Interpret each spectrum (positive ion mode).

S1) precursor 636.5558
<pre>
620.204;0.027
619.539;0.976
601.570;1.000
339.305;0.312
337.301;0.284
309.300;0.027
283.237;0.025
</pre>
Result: Ion formula probably C39H74NO5+. A better scan would help confirm this. Much of the strong signal is not assigned to this ion. Elutes at 22.5 min.

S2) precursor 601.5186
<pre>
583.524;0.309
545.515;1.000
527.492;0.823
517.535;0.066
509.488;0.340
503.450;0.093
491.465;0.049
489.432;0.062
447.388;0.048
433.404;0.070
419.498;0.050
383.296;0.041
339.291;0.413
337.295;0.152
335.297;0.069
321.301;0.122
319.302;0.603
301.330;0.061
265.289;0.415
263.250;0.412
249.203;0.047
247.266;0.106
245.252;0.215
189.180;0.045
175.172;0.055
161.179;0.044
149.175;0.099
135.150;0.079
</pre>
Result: Ion formula probably C39H69O4+. Elutes at 22.5 min.

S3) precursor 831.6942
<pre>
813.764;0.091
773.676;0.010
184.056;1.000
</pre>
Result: Ion formula probably C47H96N2O7P+. A better scan would help confirm this. Elutes at 22.5 min.

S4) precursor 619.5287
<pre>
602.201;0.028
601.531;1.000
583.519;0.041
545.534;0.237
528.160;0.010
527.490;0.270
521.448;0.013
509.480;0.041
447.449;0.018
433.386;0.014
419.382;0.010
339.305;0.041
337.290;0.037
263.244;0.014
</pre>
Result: Likely inorganic or metal-containing ion. (p = 0.80). Elutes at 22.5 min.

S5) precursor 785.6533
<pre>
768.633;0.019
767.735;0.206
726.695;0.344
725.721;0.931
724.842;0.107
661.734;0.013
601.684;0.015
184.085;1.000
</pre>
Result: C45H90N2O6P+; most likely C45H89N2O6P as [M+H]+. No structure assigned. Much of the strong signal is not assigned to this ion. Elutes at 22.6 min.

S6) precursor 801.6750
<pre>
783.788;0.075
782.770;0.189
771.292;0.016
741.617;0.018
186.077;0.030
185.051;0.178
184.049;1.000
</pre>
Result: Tentatively the lipid SM 41:2;O2 (C46H91N2O6P, [M+H]+). What was isolated is the M+2 isotope of that ion. (p = 0.67). Elutes at 22.6 min.

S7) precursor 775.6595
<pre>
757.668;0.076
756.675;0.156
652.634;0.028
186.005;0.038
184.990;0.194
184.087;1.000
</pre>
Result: Ion formula probably C44H90N2O6P+. What was isolated is the M+2 isotope of that ion. Elutes at 22.7 min.

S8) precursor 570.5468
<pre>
570.548;1.000 <C35H72NO4+ precursor>
299.259;0.021 <C18H35O3+>
272.297;0.170
254.286;0.079
225.222;0.141 <C15H29O+>
207.211;0.024 <C15H27+>
172.208;0.021
163.148;0.019 <C12H19+>
158.192;0.021
153.128;0.013 <C10H17O+>
151.148;0.020 <C11H19+>
149.133;0.056 <C11H17+>
139.112;0.017 <C9H15O+>
137.133;0.037 <C10H17+>
135.117;0.117 <C10H15+>
125.133;0.018 <C9H17+>
123.117;0.088 <C9H15+>
121.101;0.113 <C9H13+>
111.117;0.040 <C8H15+>
111.081;0.013 <C7H11O+>
110.108;0.014
109.101;0.158 <C8H13+>
107.086;0.029 <C8H11+>
103.139;0.013
97.101;0.065 <C7H13+>
96.092;0.028
95.085;0.233 <C7H11+>
93.070;0.029 <C7H9+>
</pre>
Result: Ion formula probably C35H72NO4+. A better scan would help confirm this. (p = 0.77). Elutes at 22.7 min.

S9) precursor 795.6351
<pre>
795.637;0.023 <C44H89N2NaO6P+ precursor>
737.567;0.101
736.563;0.366 <C41H80NNaO6P+ (C3H9N lost)>
613.574;0.261
612.570;1.000
590.590;0.026
572.578;0.030
184.074;0.011
146.982;0.170 <C2H5NaO4P+>
</pre>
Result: C44H89N2NaO6P+; most likely C44H89N2O6P as [M+Na]+. No structure assigned. Likely class: Sphingolipids. (p = 0.78). Elutes at 22.7 min.

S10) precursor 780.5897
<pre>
762.693;0.150
639.670;0.038
512.374;0.018
393.001;0.022
392.317;1.000 <C24H42NO3+>
390.150;0.011
389.443;0.362
294.353;0.022
</pre>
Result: Ion formula probably C45H83NO7P+. (p = 0.73). Elutes at 22.7 min.

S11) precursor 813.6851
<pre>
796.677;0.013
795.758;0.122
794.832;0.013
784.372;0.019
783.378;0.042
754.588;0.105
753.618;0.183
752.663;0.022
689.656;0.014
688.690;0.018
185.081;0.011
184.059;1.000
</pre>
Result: Ion formula probably C47H94N2O6P+. A better scan would help confirm this. Elutes at 22.8 min.

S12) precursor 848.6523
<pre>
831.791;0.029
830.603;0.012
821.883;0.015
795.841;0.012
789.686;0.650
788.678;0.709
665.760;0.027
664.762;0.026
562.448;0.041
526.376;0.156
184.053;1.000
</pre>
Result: Ion formula probably C50H91NO7P+. A better scan would help confirm this. Elutes at 22.8 min.

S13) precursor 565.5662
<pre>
565.568;0.021 <C36H73N2O2+ precursor>
328.342;0.012
327.338;0.344 <C20H43N2O+>
311.315;0.038
310.311;1.000 <C20H40NO+>
309.327;0.236 <C20H41N2+>
300.310;0.010
299.306;0.352 <C18H39N2O+>
283.283;0.036
282.280;0.978 <C18H36NO+>
281.296;0.230 <C18H37N2+>
</pre>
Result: [M+H]+ of C36H72N2O2; probably N-[2-(hexadecanoylamino)ethyl]octadecanamide, CCCCCCCCCCCCCCCCCC(=O)NCCNC(=O)CCCCCCCCCCCCCCC or a near isomer. Likely class: Fatty Acyls. (p = 0.73). Elutes at 22.8 min.
Chance of each structure for C36H72N2O2 [M+H]+: N-[2-(hexadecanoylamino)ethyl]octadecanamide, CCCCCCCCCCCCCCCCCC(=O)NCCNC(=O)CCCCCCCCCCCCCCC: 73%; other: 27%

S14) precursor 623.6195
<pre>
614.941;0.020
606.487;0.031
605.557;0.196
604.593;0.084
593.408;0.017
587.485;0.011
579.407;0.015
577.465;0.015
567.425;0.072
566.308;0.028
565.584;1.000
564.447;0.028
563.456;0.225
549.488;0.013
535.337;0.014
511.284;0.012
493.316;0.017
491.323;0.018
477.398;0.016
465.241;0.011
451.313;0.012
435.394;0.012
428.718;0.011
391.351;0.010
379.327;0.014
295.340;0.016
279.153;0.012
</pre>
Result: Likely inorganic or metal-containing ion. A better scan would help confirm this. (p = 0.78). Elutes at 22.9 min.

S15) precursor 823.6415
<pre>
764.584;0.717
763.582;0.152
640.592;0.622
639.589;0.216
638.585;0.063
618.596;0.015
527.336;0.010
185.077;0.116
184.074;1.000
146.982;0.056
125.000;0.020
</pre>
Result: Tentatively the lipid PC O-40:5 (C48H88NO7P, [M+H]+). What was isolated is the M+1 isotope of that ion. (p = 0.68). Elutes at 22.9 min.

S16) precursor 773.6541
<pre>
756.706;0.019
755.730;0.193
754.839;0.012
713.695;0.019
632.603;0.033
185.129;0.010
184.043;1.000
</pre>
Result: Probably PE-Cer 42:1;O2, C44H89N2O6P, as [M+H]+. A better scan would help confirm this. (p = 0.71). Elutes at 22.9 min.

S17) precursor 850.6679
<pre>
833.818;0.012
832.460;0.019
821.690;0.021
791.650;0.153
790.652;0.253
789.786;0.026
667.701;0.013
564.541;0.023
502.428;0.011
184.060;1.000 <C8H10NO4+>
</pre>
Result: Tentatively the lipid PC 42:3 (C50H94NO8P, [M+H-H2O]+). A better scan would help confirm this. (p = 0.69). Elutes at 23.1 min.

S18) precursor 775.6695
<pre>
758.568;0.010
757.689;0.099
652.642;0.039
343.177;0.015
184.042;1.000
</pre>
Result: Ion formula probably C44H92N2O6P+. A better scan would help confirm this. Elutes at 23.1 min.

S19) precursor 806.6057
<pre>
806.606;0.059 <C47H85NO7P+ precursor>
789.704;0.011
788.623;0.235
762.490;0.025
665.627;0.078
484.337;0.011
447.008;0.019
446.326;1.000 <C27H44NO4+>
421.023;0.015
420.329;0.560
415.350;0.014
392.293;0.043 <C20H43NO4P+>
387.283;0.202
361.278;0.156 <C26H35N+•>
</pre>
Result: Composition C47H85NO7P+; not identified further. Likely class: Glycerophospholipids. A better scan would help confirm this. (p = 0.95). Elutes at 23.1 min.

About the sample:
Sample origin: Homo sapiens
MS platform: LTQ Velos ETD
Study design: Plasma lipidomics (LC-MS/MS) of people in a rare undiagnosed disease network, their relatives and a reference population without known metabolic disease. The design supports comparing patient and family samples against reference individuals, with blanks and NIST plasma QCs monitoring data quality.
Material: blood plasma
Clinical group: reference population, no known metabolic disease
Method: LC-MS/MS lipidomics positive mode
Study: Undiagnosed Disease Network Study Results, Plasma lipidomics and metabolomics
